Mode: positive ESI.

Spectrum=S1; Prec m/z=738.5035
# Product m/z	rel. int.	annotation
233.2258	18	C17H29+
413.3529	100
551.4963	22
565.5234	20
575.5016	57
597.4828	54	C37H66NaO4+
598.4883	37
695.4634	19	C37H69NaO8P+ (C2H5N lost)
735.4350	23
736.4759	18
Interpretation: Tentative composition C39H74NNaO8P+. Class: Glycerophospholipids. Confidence 0.64. Observed at 8.7 min.

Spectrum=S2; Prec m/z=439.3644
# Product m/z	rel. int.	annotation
175.1224	12	C11H15N2+
378.3499	5
379.3312	7	C23H43N2O2+ (CH4N2O lost)
380.3154	29	C23H42NO3+ (CH5N3 lost)
381.3180	12
386.3086	4
422.3378	34	C24H44N3O3+ (NH3 lost)
423.3387	3
423.3736	3
439.3651	100	C24H47N4O3+ (precursor)
Interpretation: Tentative composition C24H47N4O3+. A better scan would help confirm this. Confidence 0.78. Observed at 6.5 min.

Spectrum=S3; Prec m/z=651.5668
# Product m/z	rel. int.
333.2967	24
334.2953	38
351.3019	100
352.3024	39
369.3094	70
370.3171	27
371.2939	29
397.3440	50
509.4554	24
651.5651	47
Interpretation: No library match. Tentative formulas, best first: C39H75N2O5+ 0.22. Observed at 6.6 min.

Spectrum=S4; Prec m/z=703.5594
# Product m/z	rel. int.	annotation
195.0041	12
355.0685	33
535.4705	14
549.4868	27
561.4865	63
562.4977	20
563.4994	19
589.4843	19	C37H65O5+
686.5333	15	C40H73NNaO6+ (NH3 lost)
703.5590	100	C40H76N2NaO6+ (precursor)
Interpretation: Tentative composition C40H76N2NaO6+. This ion alone may not settle the call. Confidence 0.76. Observed at 8.8 min.

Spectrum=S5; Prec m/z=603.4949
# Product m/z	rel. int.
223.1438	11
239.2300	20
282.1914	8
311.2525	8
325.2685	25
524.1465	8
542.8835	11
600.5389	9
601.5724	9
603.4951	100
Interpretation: The ion is C36H68NaO5+. This ion alone may not settle the call. Observed at 8.5 min.

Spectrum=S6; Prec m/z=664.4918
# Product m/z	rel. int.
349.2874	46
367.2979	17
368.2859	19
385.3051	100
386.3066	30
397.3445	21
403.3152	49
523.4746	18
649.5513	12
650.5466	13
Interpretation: Tentative composition C35H71NO8P+. A better scan would help confirm this. Observed at 6.8 min.

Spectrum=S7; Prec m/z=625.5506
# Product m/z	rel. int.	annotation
237.2222	26	C16H29O+
333.2883	47	C21H37N2O+
351.3000	100	C21H39N2O2+
352.2852	61	C21H38NO3+
353.2892	12
369.3100	71	C21H41N2O3+
370.3098	18
371.3266	33	C21H43N2O3+
387.3185	24
625.5493	14	C37H73N2O5+ (precursor)
Interpretation: [M+H]+ of C37H72N2O5; a weak lead is CCCCCCCCCCCCCCCC(=O)OC(CCCCCCCCCCCCC)CC(=O)NC(CCCN)C(=O)O or something close to it. Class: Carboxylic acids and derivatives. Confidence 0.51. Observed at 7.6 min.
Structure candidates for C37H72N2O5 [M+H]+, most likely first: CCCCCCCCCCCCCCCC(=O)OC(CCCCCCCCCCCCC)CC(=O)NC(CCCN)C(=O)O (0.14); CCCCCCCCCCCCCCCC(=O)OC(CCCCCCCC)CCCCCCC(=O)NC(CCCN)C(=O)O (0.04); none of these (0.82)

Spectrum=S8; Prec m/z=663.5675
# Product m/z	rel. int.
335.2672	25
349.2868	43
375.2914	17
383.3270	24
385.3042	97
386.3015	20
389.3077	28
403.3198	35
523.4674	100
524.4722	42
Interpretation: Tentative composition C40H75N2O5+. This ion alone may not settle the call. Observed at 8.1 min.

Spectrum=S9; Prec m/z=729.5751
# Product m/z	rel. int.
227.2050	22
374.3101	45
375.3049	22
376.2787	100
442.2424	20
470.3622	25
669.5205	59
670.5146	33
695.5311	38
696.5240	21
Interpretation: The ion is C42H78N2NaO6+. This ion alone may not settle the call. Observed at 7.7 min.

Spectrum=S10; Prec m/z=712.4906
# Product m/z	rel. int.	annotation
237.2197	12
311.2584	12	C19H35O3+
549.4863	23	C35H65O4+
571.4674	15
572.4770	11	C33H67NO4P+
575.5036	100	C37H67O4+
576.5148	9
669.4453	11	C37H66O8P+ (C2H5N lost)
670.4570	9
712.4973	8	C39H71NO8P+ (precursor)
Interpretation: Ion C39H71NO8P+, likely [M+H]+ of C39H70NO8P; structure open. Class: Glycerophospholipids. Confidence 0.74. Observed at 7.9 min.

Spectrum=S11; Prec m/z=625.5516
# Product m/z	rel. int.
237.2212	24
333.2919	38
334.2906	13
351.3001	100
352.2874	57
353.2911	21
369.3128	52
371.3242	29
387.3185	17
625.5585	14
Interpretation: Tentative composition C37H73N2O5+. A better scan would help confirm this. Observed at 7.2 min.

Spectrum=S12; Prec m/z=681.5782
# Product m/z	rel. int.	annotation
349.2867	49
350.2777	23
363.2991	13	C22H39N2O2+
367.2955	13	C21H39N2O3+
368.2948	23	C25H38NO+
385.3069	100	C21H41N2O4+
386.3023	19
399.3200	53	C22H43N2O4+
403.3127	26
681.5785	79	C40H77N2O6+ (precursor)
Interpretation: Tentative composition C40H77N2O6+. A better scan would help confirm this. Confidence 0.73. Observed at 7.0 min.
Structure candidates for C40H76N2O6 [M+H]+, most likely first: CCCCCCCCCCCCCC(CC(=O)NC(CCCN)C(=O)O)OC(=O)CC(O)CCCCCCCC1CC1CCCCCC (0.28); CCCCCCCCCCCCCC(CC(=O)NC(CCCN)C(=O)O)OC(=O)C(O)CCCCCCCCC1CC1CCCCCC (0.12); none of these (0.60)

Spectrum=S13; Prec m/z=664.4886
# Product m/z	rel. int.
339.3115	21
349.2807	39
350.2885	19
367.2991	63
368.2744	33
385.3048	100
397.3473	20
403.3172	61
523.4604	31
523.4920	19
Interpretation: Tentative composition C35H71NO8P+. A better scan would help confirm this. Observed at 6.7 min.

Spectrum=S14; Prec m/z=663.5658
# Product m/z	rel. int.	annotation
331.2716	17
349.2886	47	C26H37+
367.2934	33	C21H39N2O3+
368.2791	34	C21H38NO4+
371.2895	62	C20H39N2O4+
385.3072	100	C21H41N2O4+
403.3173	42	C21H43N2O5+
523.4696	72	C33H63O4+
524.4714	33
663.5656	17	C40H75N2O5+ (precursor)
Interpretation: Tentative composition C40H75N2O5+. This ion alone may not settle the call. Confidence 0.60. Observed at 7.9 min.

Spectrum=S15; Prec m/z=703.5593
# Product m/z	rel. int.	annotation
280.2652	7
325.2766	10	C23H35N+•
561.4814	54	C31H65N2O6+
562.4921	32
563.4930	16
589.4825	14
590.4833	9
669.5122	21
686.5374	7
703.5598	100	C40H76N2NaO6+ (precursor)
Interpretation: Tentative composition C40H76N2NaO6+. This ion alone may not settle the call. Confidence 0.71. Observed at 8.3 min.

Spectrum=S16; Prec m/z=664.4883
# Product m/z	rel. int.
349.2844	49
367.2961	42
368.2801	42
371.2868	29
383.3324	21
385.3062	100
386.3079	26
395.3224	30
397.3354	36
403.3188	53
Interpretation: Tentative composition C35H71NO8P+. A better scan would help confirm this. Observed at 7.3 min.

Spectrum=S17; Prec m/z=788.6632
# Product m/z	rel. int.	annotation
184.0726	50	C5H15NO4P+
239.1369	15
313.2761	24
353.3178	17
367.3333	13	C22H43N2O2+
439.3634	89	C22H52N2O4P+
453.3760	100
454.3937	24
603.4968	22
788.6655	15	C44H91N3O6P+ (precursor)
Interpretation: Tentative composition C44H91N3O6P+. Confidence 0.57. Observed at 8.7 min.

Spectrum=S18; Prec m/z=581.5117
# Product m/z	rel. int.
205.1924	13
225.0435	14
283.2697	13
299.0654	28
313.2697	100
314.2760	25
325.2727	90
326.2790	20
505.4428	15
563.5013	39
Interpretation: The ion is C36H69O5+. Some main peaks are unassigned, so the spectrum may be mixed. Observed at 8.5 min.

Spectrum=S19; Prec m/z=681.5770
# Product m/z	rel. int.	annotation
349.2833	51	C21H37N2O2+
367.2984	26	C26H39O+
368.2776	24	C21H38NO4+
381.3107	18	C22H41N2O3+
385.3072	100	C21H41N2O4+
386.3048	34
399.3211	46	C22H43N2O4+
403.3159	74	C21H43N2O5+
417.3340	23
681.5758	92	C40H77N2O6+ (precursor)
Interpretation: Ion C40H77N2O6+, likely [M+H]+ of C40H76N2O6; structure open. Class: Carboxylic acids and derivatives. Confidence 0.84. Observed at 7.7 min.

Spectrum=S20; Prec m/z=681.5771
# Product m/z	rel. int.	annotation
349.2839	48	C21H37N2O2+
363.3019	38	C22H39N2O2+
367.2932	30
385.3046	100	C21H41N2O4+
386.3075	35
399.3197	50	C22H43N2O4+
403.3145	58	C21H43N2O5+
411.3548	34
417.3318	22	C22H45N2O5+
681.5775	76	C40H77N2O6+ (precursor)
Interpretation: Ion C40H77N2O6+, likely [M+H]+ of C40H76N2O6; structure open. Class: Carboxylic acids and derivatives. A better scan would help confirm this. Confidence 0.81. Observed at 7.3 min.

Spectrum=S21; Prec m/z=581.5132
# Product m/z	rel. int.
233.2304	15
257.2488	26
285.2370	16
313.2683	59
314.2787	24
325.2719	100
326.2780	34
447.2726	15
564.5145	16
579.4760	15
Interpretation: Ion C36H69O5+, likely [M+H]+ of C36H68O5; structure open. Some main peaks are unassigned, so the spectrum may be mixed. Observed at 8.4 min.

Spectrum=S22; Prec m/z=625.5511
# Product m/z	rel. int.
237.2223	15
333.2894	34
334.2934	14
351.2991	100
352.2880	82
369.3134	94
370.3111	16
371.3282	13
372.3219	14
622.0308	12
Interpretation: Tentative composition C37H73N2O5+. Observed at 6.8 min.

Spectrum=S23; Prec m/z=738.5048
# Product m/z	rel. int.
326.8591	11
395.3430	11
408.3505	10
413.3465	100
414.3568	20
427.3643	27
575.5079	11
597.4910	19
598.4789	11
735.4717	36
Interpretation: Tentative composition C41H73NO8P+. A better scan would help confirm this. Observed at 7.8 min.

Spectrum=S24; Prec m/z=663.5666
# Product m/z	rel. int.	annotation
335.2694	36	C20H35N2O2+
349.2832	34	C21H37N2O2+
353.2796	26	C20H37N2O3+
368.2782	31	C21H38NO4+
383.3214	35
385.3078	65
386.2904	37	C21H40NO5+
403.3198	51	C26H43O3+
523.4702	100	C33H63O4+
524.4758	27
Interpretation: Tentative composition C40H75N2O5+. This ion alone may not settle the call. Confidence 0.55. Observed at 8.1 min.

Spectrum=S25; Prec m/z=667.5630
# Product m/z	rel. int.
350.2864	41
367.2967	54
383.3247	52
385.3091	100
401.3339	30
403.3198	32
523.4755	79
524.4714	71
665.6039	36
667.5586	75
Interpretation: Tentative composition C39H75N2O6+. A better scan would help confirm this. Observed at 8.4 min.

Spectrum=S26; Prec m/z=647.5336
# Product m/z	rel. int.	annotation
237.2236	10
305.2897	7
333.2876	25	C19H38N2NaO+
351.3004	100
352.2839	41	C21H38NO3+
369.3106	66	C21H41N2O3+
377.3244	6	C21H45O5+
387.3199	20	C21H43N2O4+
397.3410	30
647.5328	20	C37H72N2NaO5+ (precursor)
Interpretation: Ion C37H72N2NaO5+, likely [M+Na]+ of C37H72N2O5; structure open. Class: Carboxylic acids and derivatives. This ion alone may not settle the call. Confidence 0.82. Observed at 8.6 min.

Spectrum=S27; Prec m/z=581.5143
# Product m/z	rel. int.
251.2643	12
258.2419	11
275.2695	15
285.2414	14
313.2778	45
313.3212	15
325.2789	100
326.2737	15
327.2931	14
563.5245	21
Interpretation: The ion is C36H69O5+. A better scan would help confirm this. Some main peaks are unassigned, so the spectrum may be mixed. Observed at 8.3 min.

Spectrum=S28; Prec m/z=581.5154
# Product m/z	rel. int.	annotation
181.1570	8
217.9574	8
233.2259	30	C17H29+
242.2869	8
257.2472	11	C16H33O2+
313.2695	100
314.2762	28
325.2732	86	C20H37O3+
380.2384	7
563.5002	32	C36H67O4+ (H2O lost)
Interpretation: Tentative composition C36H69O5+. Class: Glycerolipids. Confidence 0.81. Observed at 8.8 min.

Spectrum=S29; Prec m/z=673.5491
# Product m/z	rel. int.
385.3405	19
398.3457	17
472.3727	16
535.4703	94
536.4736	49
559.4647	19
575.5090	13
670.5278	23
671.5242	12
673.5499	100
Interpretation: Tentative composition C39H74N2NaO5+. This ion alone may not settle the call. Observed at 7.9 min.

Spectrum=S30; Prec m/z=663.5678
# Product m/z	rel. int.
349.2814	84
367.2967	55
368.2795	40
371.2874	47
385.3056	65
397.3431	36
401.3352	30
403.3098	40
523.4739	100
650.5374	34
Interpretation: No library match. Tentative formulas, best first: C40H75N2O5+ 0.12. Observed at 8.0 min.

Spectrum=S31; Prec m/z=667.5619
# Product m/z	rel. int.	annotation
335.2683	18	C20H35N2O2+
339.3008	24	C20H39N2O2+
349.2848	74	C21H37N2O2+
367.2964	32	C21H39N2O3+
368.2822	17
385.3068	100	C21H41N2O4+
386.3043	20
397.3456	25
403.3159	46	C21H43N2O5+
667.5626	87	C39H75N2O6+ (precursor)
Interpretation: Ion C39H75N2O6+, likely [M+H]+ of C39H74N2O6; structure open. Confidence 0.82. Observed at 6.9 min.

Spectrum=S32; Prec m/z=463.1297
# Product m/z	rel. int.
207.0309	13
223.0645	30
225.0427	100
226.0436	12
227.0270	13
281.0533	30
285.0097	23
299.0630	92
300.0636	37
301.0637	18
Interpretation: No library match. Formula: undetermined. Observed at 7.8 min.

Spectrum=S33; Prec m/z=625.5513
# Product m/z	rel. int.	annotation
237.2193	39
254.2486	27	C16H32NO+
351.2999	99	C21H39N2O2+
352.2844	67	C21H38NO3+
353.3010	21
369.3123	100	C21H41N2O3+
370.3212	29
371.3232	48
372.3296	23
387.3133	43
Interpretation: Tentative composition C37H73N2O5+. Confidence 0.81. Observed at 6.8 min.
Structure candidates for C37H72N2O5 [M+H]+, most likely first: CCCCCCCCCCCCCCCC(=O)OC(CCCCCCCC)CCCCCCC(=O)NC(CCCN)C(=O)O (0.10); CCCCCCCCCCCCCCCC(=O)OC(CCCCCCCCCCCCC)CC(=O)NC(CCCN)C(=O)O (0.09); none of these (0.81)

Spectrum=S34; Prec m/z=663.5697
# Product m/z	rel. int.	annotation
235.2065	30	C16H27O+
339.2937	36
349.2866	40
353.2775	30
367.2935	87	C21H39N2O3+
383.3248	34	C22H43N2O3+
385.3057	80	C21H41N2O4+
397.3453	51
403.3167	100	C21H43N2O5+
523.4724	89	C33H63O4+
Interpretation: Tentative composition C40H75N2O5+. This ion alone may not settle the call. Confidence 0.55. Observed at 7.6 min.

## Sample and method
Mass spectrometer: maXis
Study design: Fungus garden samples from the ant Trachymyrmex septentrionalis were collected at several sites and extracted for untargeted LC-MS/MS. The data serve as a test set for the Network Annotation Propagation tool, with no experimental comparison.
Method: C18 reversed phase, ESI, maXis Q-TOF
Run type: blank
Title: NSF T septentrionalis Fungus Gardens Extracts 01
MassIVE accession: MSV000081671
